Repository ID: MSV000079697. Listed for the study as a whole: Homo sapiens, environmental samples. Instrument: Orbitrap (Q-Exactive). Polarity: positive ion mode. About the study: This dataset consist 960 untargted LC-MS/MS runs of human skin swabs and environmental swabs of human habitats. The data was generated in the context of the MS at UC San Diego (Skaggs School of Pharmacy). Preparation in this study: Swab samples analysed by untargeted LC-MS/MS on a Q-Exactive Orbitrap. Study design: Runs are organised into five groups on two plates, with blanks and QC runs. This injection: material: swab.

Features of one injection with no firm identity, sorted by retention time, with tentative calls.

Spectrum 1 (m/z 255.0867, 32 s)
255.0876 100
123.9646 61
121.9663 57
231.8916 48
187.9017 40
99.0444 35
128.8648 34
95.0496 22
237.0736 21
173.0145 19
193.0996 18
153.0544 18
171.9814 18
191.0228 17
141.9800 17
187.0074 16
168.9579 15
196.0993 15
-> Best ion formula, uncertain: C12H15O6+. A better scan would help confirm this. Much of the strong signal is not assigned to this ion.

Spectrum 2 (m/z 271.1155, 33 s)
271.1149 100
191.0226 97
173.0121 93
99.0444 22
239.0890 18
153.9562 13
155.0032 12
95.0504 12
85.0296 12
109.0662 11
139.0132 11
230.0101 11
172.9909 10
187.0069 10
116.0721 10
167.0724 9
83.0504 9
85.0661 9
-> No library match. No formula scored well. Losses from the precursor: CH4O to 239.0890. Low-mass fragments fit 99.0444 C5H7O2+.

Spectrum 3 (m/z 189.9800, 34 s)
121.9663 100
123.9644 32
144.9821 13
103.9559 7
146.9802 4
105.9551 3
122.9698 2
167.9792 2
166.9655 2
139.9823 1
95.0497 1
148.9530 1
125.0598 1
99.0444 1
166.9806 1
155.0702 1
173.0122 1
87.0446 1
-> Likely inorganic or metal-containing ion.

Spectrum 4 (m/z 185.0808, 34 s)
102.0917 100
141.0545 75 C7H9O3+ (C2H4O lost)
125.0598 42 C7H9O2+ (C2H4O2 lost)
153.0544 39 C8H9O3+ (CH4O lost)
95.0495 36 C6H7O+ (C3H6O3 lost)
113.0600 33 C6H9O2+ (C3H4O2 lost)
185.0799 32 C9H13O4+ precursor
109.0650 32 C7H9O+ (C2H4O3 lost)
85.0653 30 C5H9O+
139.0753 27 C8H11O2+ (CH2O2 lost)
121.0649 26 C8H9O+ (CH2O2 + H2O lost)
81.0704 26 C6H9+
117.9799 26
97.0652 26 C6H9O+ (C3H4O3 lost)
111.0807 24 C7H11O+ (C2H2O3 lost)
121.9663 22
93.0703 21 C7H9+ (C2H4O4 lost)
99.0445 20 C5H7O2+ (C4H6O2 lost)
-> Likely formula C9H12O4 ([M+H]+, ion C9H13O4+).

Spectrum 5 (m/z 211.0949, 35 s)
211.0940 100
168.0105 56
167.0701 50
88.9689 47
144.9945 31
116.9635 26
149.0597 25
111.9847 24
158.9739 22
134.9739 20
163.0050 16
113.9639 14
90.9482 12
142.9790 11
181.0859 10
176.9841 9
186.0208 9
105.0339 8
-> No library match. No formula scored well.

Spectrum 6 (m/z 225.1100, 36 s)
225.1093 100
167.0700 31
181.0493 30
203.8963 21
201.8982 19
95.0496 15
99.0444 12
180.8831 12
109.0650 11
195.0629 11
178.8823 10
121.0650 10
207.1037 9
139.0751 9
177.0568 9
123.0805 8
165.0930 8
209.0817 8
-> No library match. No formula scored well. Low-mass fragments fit 99.0444 C5H7O2+.

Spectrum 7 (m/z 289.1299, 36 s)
289.1290 100 C14H17N4O3+ precursor
230.0809 59 C13H12NO3+ (CH5N3 lost)
139.0389 36 C7H7O3+
123.0443 16 C7H7O2+
121.9663 16
135.0441 15 C8H7O2+
212.0701 12 C13H10NO2+ (CH7N3O lost)
86.0969 11 C5H12N+
173.1286 10
231.0846 9
271.1187 9 C14H15N4O2+ (H2O lost)
176.1183 9 C10H14N3+
127.0395 7 C6H7O3+
151.0388 6 C8H7O3+
165.0546 6 C9H9O3+
95.0504 5
111.0454 5
153.0931 4
-> Likely formula C14H16N4O3 ([M+H]+, ion C14H17N4O3+).

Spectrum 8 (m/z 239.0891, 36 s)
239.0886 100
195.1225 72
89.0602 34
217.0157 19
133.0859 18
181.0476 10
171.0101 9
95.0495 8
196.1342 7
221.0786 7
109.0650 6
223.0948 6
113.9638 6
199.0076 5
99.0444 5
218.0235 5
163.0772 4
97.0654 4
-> Ion formula C10H16NaO5+; adduct and structure open. A better scan would help confirm this.
